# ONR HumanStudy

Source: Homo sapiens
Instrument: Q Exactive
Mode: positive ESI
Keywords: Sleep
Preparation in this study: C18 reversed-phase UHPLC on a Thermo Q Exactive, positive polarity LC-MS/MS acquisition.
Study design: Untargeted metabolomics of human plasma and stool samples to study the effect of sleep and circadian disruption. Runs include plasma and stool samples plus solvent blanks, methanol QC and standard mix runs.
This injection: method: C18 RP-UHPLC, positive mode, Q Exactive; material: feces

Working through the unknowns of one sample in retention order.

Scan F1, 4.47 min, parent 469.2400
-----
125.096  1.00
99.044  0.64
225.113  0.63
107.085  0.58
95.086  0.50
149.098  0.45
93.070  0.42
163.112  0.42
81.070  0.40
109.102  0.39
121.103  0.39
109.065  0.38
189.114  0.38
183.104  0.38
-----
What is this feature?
C22H38NaO9+; most likely C22H38O9 as [M+Na]+. No structure assigned. (p = 0.89)

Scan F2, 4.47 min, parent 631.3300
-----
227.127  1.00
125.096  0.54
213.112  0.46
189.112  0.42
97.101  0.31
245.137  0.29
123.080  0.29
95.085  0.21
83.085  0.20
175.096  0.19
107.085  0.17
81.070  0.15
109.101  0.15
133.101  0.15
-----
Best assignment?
Fragments with one fitting formula: 107.085 C8H11+, 97.101 C7H13+, 95.085 C7H11+, 83.085 C6H11+, 81.070 C6H9+. Ranked ion formulas (unconfirmed): C31H51O13+ (96% of fragment height).

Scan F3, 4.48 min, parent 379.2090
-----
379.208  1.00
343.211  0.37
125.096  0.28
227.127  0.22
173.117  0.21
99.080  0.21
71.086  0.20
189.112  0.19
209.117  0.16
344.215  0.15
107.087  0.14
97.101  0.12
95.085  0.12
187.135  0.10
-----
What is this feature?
Tentative composition C19H32NaO6+. Another ion of the same compound would help confirm this. (p = 0.79)

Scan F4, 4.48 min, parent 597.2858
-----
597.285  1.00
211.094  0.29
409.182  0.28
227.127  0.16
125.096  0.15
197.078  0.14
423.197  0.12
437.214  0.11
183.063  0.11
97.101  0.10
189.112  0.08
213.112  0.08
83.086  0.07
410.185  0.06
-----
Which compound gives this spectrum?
Tentative composition C28H46NaO12+.

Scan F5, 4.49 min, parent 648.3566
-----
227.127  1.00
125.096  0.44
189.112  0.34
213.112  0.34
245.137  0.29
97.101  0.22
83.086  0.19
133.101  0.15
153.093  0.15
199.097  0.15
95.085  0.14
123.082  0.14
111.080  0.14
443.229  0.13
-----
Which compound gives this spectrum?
Fragments with one fitting formula: 133.101 C10H13+, 97.101 C7H13+, 95.085 C7H11+, 83.086 C6H11+. Ranked ion formulas (unconfirmed): C31H54NO13+ (96% of fragment height).

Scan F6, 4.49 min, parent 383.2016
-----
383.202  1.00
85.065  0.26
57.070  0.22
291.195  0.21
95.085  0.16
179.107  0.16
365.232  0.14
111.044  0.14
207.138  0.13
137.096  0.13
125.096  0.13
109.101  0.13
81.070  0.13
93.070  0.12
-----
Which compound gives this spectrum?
Tentative composition C18H32NaO7+. The call may need more than this one scan. (p = 0.61).
Structure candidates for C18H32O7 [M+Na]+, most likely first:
Tributyl citrate, CCCCOC(=O)CC(O)(CC(=O)OCCCC)C(=O)OCCCC (0.43)
other (0.57)

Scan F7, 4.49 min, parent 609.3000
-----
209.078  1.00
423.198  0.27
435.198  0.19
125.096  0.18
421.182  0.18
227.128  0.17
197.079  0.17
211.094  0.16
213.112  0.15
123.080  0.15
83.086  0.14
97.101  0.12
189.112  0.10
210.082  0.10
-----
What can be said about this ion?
Fragments with one fitting formula: 97.101 C7H13+, 83.086 C6H11+.

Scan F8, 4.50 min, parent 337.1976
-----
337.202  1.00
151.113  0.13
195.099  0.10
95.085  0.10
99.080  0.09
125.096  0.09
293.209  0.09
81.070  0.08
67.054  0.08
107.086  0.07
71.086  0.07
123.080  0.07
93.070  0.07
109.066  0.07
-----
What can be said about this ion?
Losses from the precursor: CO2 to 293.209. Fragments with one fitting formula: 107.086 C8H11+, 95.085 C7H11+, 81.070 C6H9+, 71.086 C5H11+, 67.054 C5H7+.

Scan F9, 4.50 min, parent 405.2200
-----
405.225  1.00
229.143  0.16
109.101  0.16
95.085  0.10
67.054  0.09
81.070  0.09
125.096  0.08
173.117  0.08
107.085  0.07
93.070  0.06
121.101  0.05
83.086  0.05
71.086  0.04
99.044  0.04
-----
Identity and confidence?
Fragments with one fitting formula: 109.101 C8H13+, 107.085 C8H11+, 95.085 C7H11+, 81.070 C6H9+, 67.054 C5H7+.

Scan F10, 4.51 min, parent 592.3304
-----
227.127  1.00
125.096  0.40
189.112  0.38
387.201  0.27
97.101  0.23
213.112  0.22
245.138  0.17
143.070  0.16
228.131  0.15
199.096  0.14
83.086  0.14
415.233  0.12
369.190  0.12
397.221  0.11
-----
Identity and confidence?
Tentative composition C28H50NO12+.

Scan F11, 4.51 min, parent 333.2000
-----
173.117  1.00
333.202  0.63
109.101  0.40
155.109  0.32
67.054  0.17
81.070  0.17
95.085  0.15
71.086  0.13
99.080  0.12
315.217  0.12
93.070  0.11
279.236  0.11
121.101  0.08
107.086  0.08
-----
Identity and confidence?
Fragments with one fitting formula: 109.101 C8H13+, 95.085 C7H11+, 81.070 C6H9+, 71.086 C5H11+, 67.054 C5H7+.

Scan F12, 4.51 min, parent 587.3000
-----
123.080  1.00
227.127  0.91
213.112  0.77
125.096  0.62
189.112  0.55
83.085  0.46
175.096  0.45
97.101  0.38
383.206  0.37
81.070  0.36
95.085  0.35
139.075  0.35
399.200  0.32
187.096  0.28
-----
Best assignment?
C29H47O12+; most likely C29H46O12 as [M+H]+. No structure assigned. (p = 0.78)

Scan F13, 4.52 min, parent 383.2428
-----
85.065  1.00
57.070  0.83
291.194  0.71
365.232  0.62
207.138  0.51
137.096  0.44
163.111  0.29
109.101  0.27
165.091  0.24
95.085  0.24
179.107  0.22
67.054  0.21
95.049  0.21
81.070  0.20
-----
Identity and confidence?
Losses from the precursor: H2O to 365.232. Tentatively the lipid MG 18:4;O2 (C21H34O6, [M+H]+). A better scan would help confirm this. (p = 0.52)

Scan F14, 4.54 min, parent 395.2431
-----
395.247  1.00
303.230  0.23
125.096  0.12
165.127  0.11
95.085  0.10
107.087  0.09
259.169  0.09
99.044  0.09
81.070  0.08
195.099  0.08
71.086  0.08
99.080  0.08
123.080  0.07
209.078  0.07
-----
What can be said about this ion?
Fragments with one fitting formula: 107.087 C8H11+, 95.085 C7H11+, 81.070 C6H9+, 71.086 C5H11+. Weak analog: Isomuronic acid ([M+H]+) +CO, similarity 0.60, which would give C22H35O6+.

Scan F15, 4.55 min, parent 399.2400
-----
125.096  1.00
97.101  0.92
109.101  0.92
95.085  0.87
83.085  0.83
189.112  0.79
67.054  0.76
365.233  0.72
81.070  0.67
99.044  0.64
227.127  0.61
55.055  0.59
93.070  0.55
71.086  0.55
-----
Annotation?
C21H35O7+; most likely C21H34O7 as [M+H]+. No structure assigned. (p = 0.83)

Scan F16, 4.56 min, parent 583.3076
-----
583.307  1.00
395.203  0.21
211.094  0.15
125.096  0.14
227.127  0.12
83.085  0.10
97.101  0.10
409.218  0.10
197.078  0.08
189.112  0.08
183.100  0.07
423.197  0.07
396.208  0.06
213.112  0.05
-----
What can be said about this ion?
Tentative composition C28H48NaO11+. (p = 0.57)

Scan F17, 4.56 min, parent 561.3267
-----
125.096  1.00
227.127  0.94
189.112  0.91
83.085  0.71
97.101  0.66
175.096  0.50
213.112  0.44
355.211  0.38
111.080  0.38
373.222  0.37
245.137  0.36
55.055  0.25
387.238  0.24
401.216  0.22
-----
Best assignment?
Tentative composition C28H49O11+.

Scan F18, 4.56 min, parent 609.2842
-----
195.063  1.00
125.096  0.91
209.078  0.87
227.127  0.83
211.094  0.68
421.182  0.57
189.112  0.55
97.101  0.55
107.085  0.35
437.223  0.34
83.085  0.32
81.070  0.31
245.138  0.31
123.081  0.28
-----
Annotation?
Tentative composition C29H46NaO12+. Another ion of the same compound would help confirm this. (p = 0.59)

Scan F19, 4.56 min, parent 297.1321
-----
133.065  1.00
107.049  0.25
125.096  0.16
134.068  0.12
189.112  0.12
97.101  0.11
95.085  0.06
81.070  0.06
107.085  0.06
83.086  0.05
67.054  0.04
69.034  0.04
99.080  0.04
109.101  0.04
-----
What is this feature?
C15H21O6+; most likely C15H20O6 as [M+H]+. No structure assigned. A better scan would help confirm this. (p = 0.74)

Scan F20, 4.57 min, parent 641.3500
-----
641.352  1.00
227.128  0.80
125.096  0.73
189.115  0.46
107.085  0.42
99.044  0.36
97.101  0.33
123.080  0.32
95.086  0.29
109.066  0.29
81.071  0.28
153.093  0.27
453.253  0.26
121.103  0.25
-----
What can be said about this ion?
Tentative composition C31H54NaO12+.

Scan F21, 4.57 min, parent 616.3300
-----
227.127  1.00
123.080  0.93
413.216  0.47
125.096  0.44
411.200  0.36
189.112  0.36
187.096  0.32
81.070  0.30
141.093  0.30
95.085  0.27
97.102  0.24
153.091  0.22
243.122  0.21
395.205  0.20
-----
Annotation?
Fragments with one fitting formula: 97.102 C7H13+, 95.085 C7H11+, 81.070 C6H9+. Ranked ion formulas (unconfirmed): C30H50NO12+ (95% of fragment height).

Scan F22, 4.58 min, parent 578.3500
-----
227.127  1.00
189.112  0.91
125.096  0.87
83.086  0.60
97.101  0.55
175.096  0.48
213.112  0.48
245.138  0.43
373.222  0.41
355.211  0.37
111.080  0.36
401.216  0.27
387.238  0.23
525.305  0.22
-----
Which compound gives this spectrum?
Tentative composition C28H52NO11+.

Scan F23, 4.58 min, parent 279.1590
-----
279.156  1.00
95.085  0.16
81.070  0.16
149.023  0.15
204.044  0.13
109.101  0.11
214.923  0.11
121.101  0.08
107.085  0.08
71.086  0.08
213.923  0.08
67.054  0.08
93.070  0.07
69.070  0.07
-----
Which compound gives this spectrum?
Fragments with one fitting formula: 109.101 C8H13+, 107.085 C8H11+, 95.085 C7H11+, 81.070 C6H9+, 71.086 C5H11+. Ranked ion formulas (unconfirmed): C16H23O4+ (75% of fragment height).

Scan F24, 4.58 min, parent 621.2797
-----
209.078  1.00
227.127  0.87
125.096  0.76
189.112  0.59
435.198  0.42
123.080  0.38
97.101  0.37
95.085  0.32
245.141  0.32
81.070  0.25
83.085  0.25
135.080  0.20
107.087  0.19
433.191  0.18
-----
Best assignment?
Fragments with one fitting formula: 107.087 C8H11+, 97.101 C7H13+, 83.085 C6H11+, 81.070 C6H9+.

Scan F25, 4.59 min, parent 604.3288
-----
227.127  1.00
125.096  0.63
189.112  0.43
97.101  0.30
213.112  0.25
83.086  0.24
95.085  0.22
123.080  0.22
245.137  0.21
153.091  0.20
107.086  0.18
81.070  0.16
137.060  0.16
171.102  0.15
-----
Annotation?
Fragments with one fitting formula: 107.086 C8H11+, 97.101 C7H13+, 95.085 C7H11+, 83.086 C6H11+, 81.070 C6H9+.

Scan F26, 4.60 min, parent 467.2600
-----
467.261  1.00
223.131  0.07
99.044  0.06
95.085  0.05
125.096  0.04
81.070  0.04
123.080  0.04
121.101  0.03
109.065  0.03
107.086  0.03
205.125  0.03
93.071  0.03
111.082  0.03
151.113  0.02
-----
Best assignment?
Fragments with one fitting formula: 111.082 C7H11O+, 107.086 C8H11+, 95.085 C7H11+, 93.071 C7H9+, 81.070 C6H9+.

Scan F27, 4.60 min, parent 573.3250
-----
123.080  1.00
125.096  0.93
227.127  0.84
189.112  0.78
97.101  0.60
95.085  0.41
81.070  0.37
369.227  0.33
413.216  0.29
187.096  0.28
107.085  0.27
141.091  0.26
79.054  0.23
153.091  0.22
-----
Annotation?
Tentative composition C29H49O11+. Another ion of the same compound would help confirm this. (p = 0.63)

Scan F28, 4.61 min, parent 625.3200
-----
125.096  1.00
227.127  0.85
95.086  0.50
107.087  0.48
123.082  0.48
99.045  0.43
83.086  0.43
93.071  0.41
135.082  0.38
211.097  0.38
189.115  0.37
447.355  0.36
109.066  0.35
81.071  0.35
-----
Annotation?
Tentative composition C30H50NaO12+.

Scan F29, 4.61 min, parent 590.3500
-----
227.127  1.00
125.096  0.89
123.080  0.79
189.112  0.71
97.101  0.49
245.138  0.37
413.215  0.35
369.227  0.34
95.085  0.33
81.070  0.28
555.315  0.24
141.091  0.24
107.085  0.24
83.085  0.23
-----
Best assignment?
Losses from the precursor: H2O + NH3 to 555.315. Tentative composition C29H52NO11+. (p = 0.67)
